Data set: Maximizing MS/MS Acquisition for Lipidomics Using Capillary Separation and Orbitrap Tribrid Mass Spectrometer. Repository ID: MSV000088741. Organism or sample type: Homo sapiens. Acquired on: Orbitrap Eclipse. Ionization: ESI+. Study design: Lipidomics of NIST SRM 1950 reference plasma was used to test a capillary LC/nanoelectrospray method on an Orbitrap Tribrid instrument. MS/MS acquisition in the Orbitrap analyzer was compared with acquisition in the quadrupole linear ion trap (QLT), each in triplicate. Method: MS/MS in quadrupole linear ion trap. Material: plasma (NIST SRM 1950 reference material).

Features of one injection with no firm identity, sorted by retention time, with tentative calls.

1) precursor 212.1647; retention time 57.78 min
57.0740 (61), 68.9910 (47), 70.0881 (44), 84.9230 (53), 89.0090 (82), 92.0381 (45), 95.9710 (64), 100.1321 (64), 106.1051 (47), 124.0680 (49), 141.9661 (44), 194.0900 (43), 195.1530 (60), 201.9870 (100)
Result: Tentative composition C12H22NO2+.

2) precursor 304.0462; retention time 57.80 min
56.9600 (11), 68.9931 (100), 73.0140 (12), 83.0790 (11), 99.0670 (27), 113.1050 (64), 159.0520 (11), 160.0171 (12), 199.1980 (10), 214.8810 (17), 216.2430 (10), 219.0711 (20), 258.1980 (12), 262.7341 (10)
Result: No confident match or formula.

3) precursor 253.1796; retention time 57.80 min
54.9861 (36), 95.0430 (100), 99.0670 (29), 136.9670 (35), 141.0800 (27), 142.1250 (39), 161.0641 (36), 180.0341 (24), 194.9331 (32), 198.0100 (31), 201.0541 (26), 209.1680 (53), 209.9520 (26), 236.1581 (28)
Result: Tentative composition C15H25O3+. A better scan would help confirm this. Some main peaks are unassigned, so the spectrum may be mixed.

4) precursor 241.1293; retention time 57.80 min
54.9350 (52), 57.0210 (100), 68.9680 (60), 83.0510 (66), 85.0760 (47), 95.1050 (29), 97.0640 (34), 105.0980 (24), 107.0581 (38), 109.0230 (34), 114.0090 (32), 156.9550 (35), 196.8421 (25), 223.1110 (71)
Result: Unassigned.

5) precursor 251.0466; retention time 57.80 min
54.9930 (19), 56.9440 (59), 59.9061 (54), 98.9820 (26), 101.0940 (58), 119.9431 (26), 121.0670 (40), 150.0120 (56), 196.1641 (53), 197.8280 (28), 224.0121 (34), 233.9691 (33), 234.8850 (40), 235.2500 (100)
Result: Not annotated.

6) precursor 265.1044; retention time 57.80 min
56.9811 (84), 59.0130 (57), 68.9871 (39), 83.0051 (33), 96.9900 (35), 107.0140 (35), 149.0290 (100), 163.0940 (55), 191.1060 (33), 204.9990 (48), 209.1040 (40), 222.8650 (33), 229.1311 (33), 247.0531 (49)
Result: Tentative composition C12H18NaO5+. This ion alone may not settle the call.

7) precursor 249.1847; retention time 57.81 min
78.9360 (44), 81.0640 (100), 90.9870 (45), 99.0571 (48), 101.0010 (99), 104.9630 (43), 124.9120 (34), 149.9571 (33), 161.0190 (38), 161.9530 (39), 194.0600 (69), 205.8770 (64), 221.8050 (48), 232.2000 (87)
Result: Tentative composition C16H25O2+. A better scan would help confirm this. Some main peaks are unassigned, so the spectrum may be mixed.

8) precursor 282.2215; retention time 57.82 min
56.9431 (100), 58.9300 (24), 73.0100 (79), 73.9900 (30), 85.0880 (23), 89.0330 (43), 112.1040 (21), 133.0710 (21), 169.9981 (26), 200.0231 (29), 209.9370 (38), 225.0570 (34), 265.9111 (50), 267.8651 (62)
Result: No confident match or formula.

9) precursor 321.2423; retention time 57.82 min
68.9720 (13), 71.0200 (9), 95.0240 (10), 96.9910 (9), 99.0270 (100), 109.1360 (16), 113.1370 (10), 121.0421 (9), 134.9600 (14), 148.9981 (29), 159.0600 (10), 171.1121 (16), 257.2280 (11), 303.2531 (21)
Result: Tentative composition C20H33O3+. Some main peaks are unassigned, so the spectrum may be mixed.

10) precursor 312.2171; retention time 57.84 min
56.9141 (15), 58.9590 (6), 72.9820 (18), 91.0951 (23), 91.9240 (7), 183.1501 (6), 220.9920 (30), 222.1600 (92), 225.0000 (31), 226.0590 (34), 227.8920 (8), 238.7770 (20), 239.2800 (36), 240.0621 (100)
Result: Tentative composition C17H30NO4+. Some main peaks are unassigned, so the spectrum may be mixed.

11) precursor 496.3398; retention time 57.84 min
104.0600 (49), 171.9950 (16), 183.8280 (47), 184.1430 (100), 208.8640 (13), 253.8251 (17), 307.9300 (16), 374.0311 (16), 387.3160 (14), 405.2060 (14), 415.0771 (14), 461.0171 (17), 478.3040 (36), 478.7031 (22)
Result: Tentative composition C24H51NO7P+. A better scan would help confirm this. Some main peaks are unassigned, so the spectrum may be mixed.

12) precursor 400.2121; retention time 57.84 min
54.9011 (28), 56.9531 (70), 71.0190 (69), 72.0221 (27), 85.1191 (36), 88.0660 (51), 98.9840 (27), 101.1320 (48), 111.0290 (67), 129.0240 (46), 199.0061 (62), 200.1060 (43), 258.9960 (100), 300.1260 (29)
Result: Unknown.

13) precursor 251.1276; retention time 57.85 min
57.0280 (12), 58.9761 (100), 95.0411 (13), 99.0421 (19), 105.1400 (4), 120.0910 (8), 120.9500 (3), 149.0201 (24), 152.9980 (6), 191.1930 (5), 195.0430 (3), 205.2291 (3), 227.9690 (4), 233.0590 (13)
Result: The ion is C14H19O4+. A better scan would help confirm this. Some main peaks are unassigned, so the spectrum may be mixed.

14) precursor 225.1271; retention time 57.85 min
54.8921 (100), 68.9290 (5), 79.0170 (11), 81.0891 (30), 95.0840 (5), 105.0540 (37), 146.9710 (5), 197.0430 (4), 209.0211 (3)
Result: No confident match or formula.

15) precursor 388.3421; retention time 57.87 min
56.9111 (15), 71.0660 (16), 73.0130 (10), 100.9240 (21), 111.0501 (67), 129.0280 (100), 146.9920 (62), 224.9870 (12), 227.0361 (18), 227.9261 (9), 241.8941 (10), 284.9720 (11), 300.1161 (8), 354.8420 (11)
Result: Tentative composition C22H46NO4+. A better scan would help confirm this. Some main peaks are unassigned, so the spectrum may be mixed.
